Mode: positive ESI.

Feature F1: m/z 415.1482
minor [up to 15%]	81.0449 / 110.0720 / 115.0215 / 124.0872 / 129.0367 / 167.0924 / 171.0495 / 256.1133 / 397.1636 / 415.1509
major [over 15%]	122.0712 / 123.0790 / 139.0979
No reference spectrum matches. No formula scored well. Fragments with one fitting formula: 139.0979 C6H11N4+, 122.0712 C6H8N3+. Elutes at 2.2 min.

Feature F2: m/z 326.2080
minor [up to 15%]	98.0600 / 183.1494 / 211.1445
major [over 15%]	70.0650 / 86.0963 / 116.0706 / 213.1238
[M+H]+ of C16H27N3O4; a weak lead is Ile-Pro-Pro, CCC(C)C(N)C(=O)N1CCCC1C(=O)N1CCCC1C(=O)O or something close to it. Elutes at 2.3 min.
Peak formulas, by exact mass: 70.0650 C4H8N+; 86.0963 C5H12N+; 98.0600 C5H8NO+; 116.0706 C5H10NO2+; 183.1494 C10H19N2O+ (loss of C6H9NO3); 211.1445 C11H19N2O2+ (loss of C5H9NO2); 213.1238 C10H17N2O3+ (loss of C6H11NO)
Chance of each structure for C16H27N3O4 [M+H]+: Ile-Pro-Pro, CCC(C)C(N)C(=O)N1CCCC1C(=O)N1CCCC1C(=O)O, p=0.57; Leu-Pro-Pro, CC(C)CC(N)C(=O)N1CCCC1C(=O)N1CCCC1C(=O)O, p=0.13; something else, p=0.30

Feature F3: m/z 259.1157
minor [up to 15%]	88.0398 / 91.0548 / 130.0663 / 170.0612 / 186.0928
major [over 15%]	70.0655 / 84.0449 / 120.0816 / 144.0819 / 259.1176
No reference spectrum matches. No formula scored well. Fragments with one fitting formula: 91.0548 C7H7+, 88.0398 C3H6NO2+, 84.0449 C4H6NO+, 70.0655 C4H8N+. Commonly read as 84.0449 (glutamate or glutamine fragment), 70.0655 (proline immonium), though other structures fit. Elutes at 2.5 min.

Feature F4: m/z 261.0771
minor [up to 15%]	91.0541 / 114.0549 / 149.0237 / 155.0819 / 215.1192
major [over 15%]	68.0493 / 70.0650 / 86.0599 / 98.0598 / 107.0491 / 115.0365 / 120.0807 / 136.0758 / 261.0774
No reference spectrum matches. No formula scored well. Fragments with one fitting formula: 155.0819 C7H11N2O2+, 120.0807 C8H10N+, 107.0491 C7H7O+, 91.0541 C7H7+, 70.0650 C4H8N+, 68.0493 C4H6N+. Commonly read as 120.0807 (phenylalanine immonium), 70.0650 (proline immonium), though other structures fit. Elutes at 2.4 min.

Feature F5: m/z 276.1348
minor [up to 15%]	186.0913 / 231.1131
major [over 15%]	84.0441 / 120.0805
[M+H]+ of C14H17N3O3; a weak lead is Cyclo(S-Phe-S-Gln), NC(=O)CCC1NC(=O)C(Cc2ccccc2)NC1=O or something close to it. Elutes at 2.6 min.
Peak formulas, by exact mass: 84.0441 C4H6NO+ (loss of C10H12N2O2); 120.0805 C8H10N+ (loss of C6H8N2O3); 186.0913 C12H12NO+ (loss of C2H6N2O2); 231.1131 C13H15N2O2+ (loss of CH3NO)
Chance of each structure for C14H17N3O3 [M+H]+: Cyclo(S-Phe-S-Gln), NC(=O)CCC1NC(=O)C(Cc2ccccc2)NC1=O, p=0.65; something else, p=0.35

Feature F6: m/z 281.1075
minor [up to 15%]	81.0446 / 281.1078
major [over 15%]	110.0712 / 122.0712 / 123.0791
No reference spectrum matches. Tentative formulas, best first: C12H17N4O2S+, score 0.83. If right, neutral C12H16N4O2S, [M+H]+. Assuming C12H17N4O2S+: peaks explained: 122.0712 C6H8N3+, 110.0712 C5H8N3+, 81.0446 C4H5N2+. Elutes at 2.4 min.

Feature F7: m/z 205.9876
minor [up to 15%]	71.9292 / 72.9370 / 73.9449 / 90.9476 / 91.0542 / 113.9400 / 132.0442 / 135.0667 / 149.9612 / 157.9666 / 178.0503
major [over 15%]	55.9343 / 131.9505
Reads as inorganic or metal-containing ion. Elutes at 2.3 min.

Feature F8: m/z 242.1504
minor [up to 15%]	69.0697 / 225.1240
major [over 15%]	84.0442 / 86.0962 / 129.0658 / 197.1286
[M+H]+ of C11H19N3O3; a weak lead is CC(C)CC1NC(=O)C(CCC(N)=O)NC1=O or something close to it. Class: Carboxylic acids and derivatives. Elutes at 2.5 min.
Peak formulas, by exact mass: 69.0697 C5H9+ (loss of C6H11N3O3); 84.0442 C4H6NO+ (loss of C7H14N2O2); 86.0962 C5H12N+ (loss of C6H8N2O3); 129.0658 C5H9N2O2+ (loss of C6H11NO); 197.1286 C10H17N2O2+ (loss of CH3NO); 225.1240 C11H17N2O3+ (loss of NH3)
Chance of each structure for C11H19N3O3 [M+H]+: CC(C)CC1NC(=O)C(CCC(N)=O)NC1=O, p=0.63; something else, p=0.37

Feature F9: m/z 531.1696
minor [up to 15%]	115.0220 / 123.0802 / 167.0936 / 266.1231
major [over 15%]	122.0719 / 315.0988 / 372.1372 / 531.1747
Best ion formula, uncertain: C20H23N10O8+. This ion alone may not settle the call. Elutes at 2.3 min.
Peak formulas, by exact mass: 122.0719 C6H8N3+; 123.0802 C8H11O+; 372.1372 C11H18N9O6+ (loss of C9H5NO2); 531.1747 precursor

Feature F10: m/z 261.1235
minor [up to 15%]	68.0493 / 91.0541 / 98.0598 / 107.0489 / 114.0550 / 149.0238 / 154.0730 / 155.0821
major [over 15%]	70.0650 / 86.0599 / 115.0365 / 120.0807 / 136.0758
C14H17N2O3+; most likely C14H16N2O3 as [M+H]+. No structure assigned. Elutes at 2.4 min.
Peak formulas, by exact mass: 68.0493 C4H6N+ (loss of C10H11NO3); 70.0650 C4H8N+ (loss of C10H9NO3); 86.0599 C4H8NO+ (loss of C10H9NO2); 91.0541 C7H7+ (loss of C7H10N2O3); 98.0598 C5H8NO+ (loss of C9H9NO2); 107.0489 C7H7O+ (loss of C7H10N2O2); 114.0550 C5H8NO2+ (loss of C9H9NO); 120.0807 C8H10N+ (loss of C6H7NO3); 136.0758 C8H10NO+ (loss of C6H7NO2); 149.0238 C8H5O3+ (loss of C6H12N2); 155.0821 C7H11N2O2+ (loss of C7H6O)
Chance of each structure for C14H16N2O3 [M+H]+: cyclo(Phe-4-Hyp), O=C1C(Cc2ccccc2)N=C(O)C2CC(O)CN12, p=0.30; cyclo(tyrosyl-prolyl), O=C1NC(Cc2ccc(O)cc2)C(=O)N2CCCC12, p=0.27; cyclo(-L-Phe-D-6-Hyp), O=C1C(Cc2ccccc2)N=C(O)C2(O)CCCN12, p=0.09; O=C1NC(Cc2ccccc2)C(=O)N2CCC(O)C12, p=0.03; something else, p=0.31

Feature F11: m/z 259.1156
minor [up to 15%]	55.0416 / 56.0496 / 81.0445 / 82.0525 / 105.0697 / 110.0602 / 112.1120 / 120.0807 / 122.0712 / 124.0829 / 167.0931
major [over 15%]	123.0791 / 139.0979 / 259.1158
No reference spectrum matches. Tentative formulas, best first: C8H15N6O4+, score 0.30. Fragments with one fitting formula: 139.0979 C6H11N4+, 122.0712 C6H8N3+, 120.0807 C8H10N+, 112.1120 C7H14N+, 105.0697 C8H9+, 81.0445 C4H5N2+. Elutes at 2.3 min.

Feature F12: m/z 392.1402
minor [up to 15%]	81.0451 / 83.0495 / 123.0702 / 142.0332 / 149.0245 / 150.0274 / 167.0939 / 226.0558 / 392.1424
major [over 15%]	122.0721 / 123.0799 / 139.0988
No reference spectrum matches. No formula scored well. Fragments with one fitting formula: 83.0495 C5H7O+, 81.0451 C4H5N2+. Elutes at 2.2 min.

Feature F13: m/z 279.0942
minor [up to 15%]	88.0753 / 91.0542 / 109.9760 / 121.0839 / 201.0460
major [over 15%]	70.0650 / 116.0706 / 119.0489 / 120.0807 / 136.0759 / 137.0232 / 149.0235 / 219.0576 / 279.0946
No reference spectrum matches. No formula scored well. Fragments with one fitting formula: 136.0759 C8H10NO+, 120.0807 C8H10N+, 116.0706 C5H10NO2+, 91.0542 C7H7+, 88.0753 C4H10NO+, 70.0650 C4H8N+. Commonly read as 136.0759 (tyrosine immonium), 120.0807 (phenylalanine immonium), 70.0650 (proline immonium), though other structures fit. Elutes at 2.6 min.

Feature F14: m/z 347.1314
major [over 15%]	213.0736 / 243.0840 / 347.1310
Best ion formula, uncertain: C13H24NaO9+. Elutes at 2.5 min.
Peak formulas, by exact mass: 213.0736 C8H14NaO5+ (loss of C5H10O4); 243.0840 C9H16NaO6+ (loss of C4H8O3); 347.1310 precursor

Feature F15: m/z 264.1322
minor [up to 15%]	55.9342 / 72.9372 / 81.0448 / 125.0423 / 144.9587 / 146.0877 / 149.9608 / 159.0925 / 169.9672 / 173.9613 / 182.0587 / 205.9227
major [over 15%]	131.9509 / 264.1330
Composition C11H19N3NaO3+; not identified further. This ion alone may not settle the call. Elutes at 2.5 min.

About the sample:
Organism: Burkholderia
Instrument: Orbitrap ID-X
Medium: M9
Extract: butanol
Method: Orbitrap ID-X LC-MS/MS
Title: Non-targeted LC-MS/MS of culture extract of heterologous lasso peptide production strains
